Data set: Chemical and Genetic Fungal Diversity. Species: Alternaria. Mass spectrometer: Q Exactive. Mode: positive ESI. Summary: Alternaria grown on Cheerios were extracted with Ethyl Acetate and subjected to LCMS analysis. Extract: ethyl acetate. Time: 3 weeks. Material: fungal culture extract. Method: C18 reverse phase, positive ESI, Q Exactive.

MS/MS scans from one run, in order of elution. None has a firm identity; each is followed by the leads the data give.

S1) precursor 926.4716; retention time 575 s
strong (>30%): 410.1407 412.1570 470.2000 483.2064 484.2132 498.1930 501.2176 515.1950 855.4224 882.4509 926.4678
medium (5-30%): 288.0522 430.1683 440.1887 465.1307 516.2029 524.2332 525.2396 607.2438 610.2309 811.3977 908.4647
Unassigned.

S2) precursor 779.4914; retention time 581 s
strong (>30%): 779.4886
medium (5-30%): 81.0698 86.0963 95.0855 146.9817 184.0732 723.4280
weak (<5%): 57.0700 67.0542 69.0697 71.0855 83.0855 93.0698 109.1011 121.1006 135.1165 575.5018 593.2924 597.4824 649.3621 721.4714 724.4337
Neutral losses: C4H8 to 723.4280. Small ions: 135.1165 C10H15+, 121.1006 C9H13+, 109.1011 C8H13+, 95.0855 C7H11+, 93.0698 C7H9+, 86.0963 C5H12N+, 83.0855 C6H11+, 81.0698 C6H9+, 71.0855 C5H11+, 69.0697 C5H9+, 67.0542 C5H7+, 57.0700 C4H9+.

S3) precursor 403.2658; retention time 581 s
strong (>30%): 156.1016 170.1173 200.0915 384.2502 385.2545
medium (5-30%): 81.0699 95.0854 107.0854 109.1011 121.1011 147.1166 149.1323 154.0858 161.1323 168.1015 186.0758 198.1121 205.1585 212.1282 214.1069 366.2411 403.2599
Neutral losses: H2O to 385.2545. Small ions: 170.1173 C9H16NO2+, 161.1323 C12H17+, 156.1016 C8H14NO2+, 154.0858 C8H12NO2+, 149.1323 C11H17+, 147.1166 C11H15+, 121.1011 C9H13+, 109.1011 C8H13+, 107.0854 C8H11+, 95.0854 C7H11+, 81.0699 C6H9+.

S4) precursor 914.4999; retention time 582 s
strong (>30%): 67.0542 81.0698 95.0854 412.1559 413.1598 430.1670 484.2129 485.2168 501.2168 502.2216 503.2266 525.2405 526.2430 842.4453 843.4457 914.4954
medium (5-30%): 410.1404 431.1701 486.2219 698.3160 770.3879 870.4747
Small ions: 95.0854 C7H11+, 81.0698 C6H9+, 67.0542 C5H7+.

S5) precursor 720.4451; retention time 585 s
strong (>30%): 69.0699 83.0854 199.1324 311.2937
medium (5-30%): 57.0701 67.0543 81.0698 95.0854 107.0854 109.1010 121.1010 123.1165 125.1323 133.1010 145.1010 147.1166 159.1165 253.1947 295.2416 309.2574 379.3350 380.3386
Formula candidates: C43H62NO8+, score 0.38; C36H67NO11P+, score 0.21. Small ions: 159.1165 C12H15+, 147.1166 C11H15+, 145.1010 C11H13+, 133.1010 C10H13+, 125.1323 C9H17+, 123.1165 C9H15+, 121.1010 C9H13+, 109.1010 C8H13+, 107.0854 C8H11+, 95.0854 C7H11+, 83.0854 C6H11+, 81.0698 C6H9+, 69.0699 C5H9+, 67.0543 C5H7+, 57.0701 C4H9+.

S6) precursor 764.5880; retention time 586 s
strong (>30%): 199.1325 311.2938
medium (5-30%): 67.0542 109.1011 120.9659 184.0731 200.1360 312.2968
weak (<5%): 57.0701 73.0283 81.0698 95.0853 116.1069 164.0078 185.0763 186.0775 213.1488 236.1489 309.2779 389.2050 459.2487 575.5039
Small ions: 109.1011 C8H13+, 67.0542 C5H7+.

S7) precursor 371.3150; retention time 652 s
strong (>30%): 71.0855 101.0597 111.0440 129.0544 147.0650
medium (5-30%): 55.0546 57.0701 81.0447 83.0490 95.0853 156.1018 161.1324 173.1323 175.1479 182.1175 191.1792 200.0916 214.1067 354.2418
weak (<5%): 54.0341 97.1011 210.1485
[M+H]+ of C22H42O4, probably Di(2-ethylhexyl) adipate, CCCCC(CC)COC(=O)CCCCC(=O)OCC(CC)CCCC. Class: Fatty Acyls.
Ranked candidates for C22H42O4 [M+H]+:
  0.85 Di(2-ethylhexyl) adipate, CCCCC(CC)COC(=O)CCCCC(=O)OCC(CC)CCCC
  0.15 something else
Fragment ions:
  55.0546 C4H7+
  57.0701 C4H9+ (piece *CCCC)
  71.0855 C5H11+
  95.0853 C7H11+
  97.1011 C7H13+
  101.0597 C5H9O2+
  111.0440 C6H7O2+
  129.0544 C6H9O3+
  147.0650 C6H11O4+
  161.1324 C12H17+
  173.1323 C13H17+ (C9H26O4 lost)
  175.1479 C13H19+ (C9H24O4 lost)
  191.1792 C14H23+ (C8H20O4 lost)

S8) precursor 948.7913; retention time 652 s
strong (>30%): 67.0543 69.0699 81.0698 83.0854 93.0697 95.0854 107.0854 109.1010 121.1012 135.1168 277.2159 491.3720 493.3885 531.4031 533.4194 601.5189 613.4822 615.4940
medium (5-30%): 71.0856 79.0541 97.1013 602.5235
Small ions: 135.1168 C10H15+, 121.1012 C9H13+, 109.1010 C8H13+, 107.0854 C8H11+, 97.1013 C7H13+, 95.0854 C7H11+, 93.0697 C7H9+, 83.0854 C6H11+, 81.0698 C6H9+, 79.0541 C6H7+, 71.0856 C5H11+, 69.0699 C5H9+, 67.0543 C5H7+.

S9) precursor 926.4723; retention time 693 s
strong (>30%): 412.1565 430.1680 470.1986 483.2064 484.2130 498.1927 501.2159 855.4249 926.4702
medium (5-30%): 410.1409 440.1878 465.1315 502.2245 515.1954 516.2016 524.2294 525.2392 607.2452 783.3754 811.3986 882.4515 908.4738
No annotation.

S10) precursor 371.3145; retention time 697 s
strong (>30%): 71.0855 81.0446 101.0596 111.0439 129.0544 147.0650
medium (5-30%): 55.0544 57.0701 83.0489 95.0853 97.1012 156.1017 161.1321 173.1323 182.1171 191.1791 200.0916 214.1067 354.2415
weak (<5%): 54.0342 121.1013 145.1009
[M+H]+ of C22H42O4, probably Di(2-ethylhexyl) adipate, CCCCC(CC)COC(=O)CCCCC(=O)OCC(CC)CCCC. Class: Fatty Acyls.
Ranked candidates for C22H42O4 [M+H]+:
  0.85 Di(2-ethylhexyl) adipate, CCCCC(CC)COC(=O)CCCCC(=O)OCC(CC)CCCC
  0.15 something else
Fragment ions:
  55.0544 C4H7+
  57.0701 C4H9+ (piece *CCCC)
  71.0855 C5H11+
  95.0853 C7H11+
  97.1012 C7H13+
  101.0596 C5H9O2+
  111.0439 C6H7O2+
  129.0544 C6H9O3+
  147.0650 C6H11O4+
  161.1321 C12H17+
  173.1323 C13H17+ (C9H26O4 lost)
  191.1791 C14H23+ (C8H20O4 lost)

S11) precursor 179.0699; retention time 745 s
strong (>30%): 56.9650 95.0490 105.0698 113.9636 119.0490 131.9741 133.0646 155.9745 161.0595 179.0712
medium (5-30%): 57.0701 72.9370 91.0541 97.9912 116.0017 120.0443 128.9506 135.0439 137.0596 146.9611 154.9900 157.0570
Likely formula C10H10O3 ([M+H]+, ion C10H11O3+). Some main peaks are unassigned, so the spectrum may be mixed.
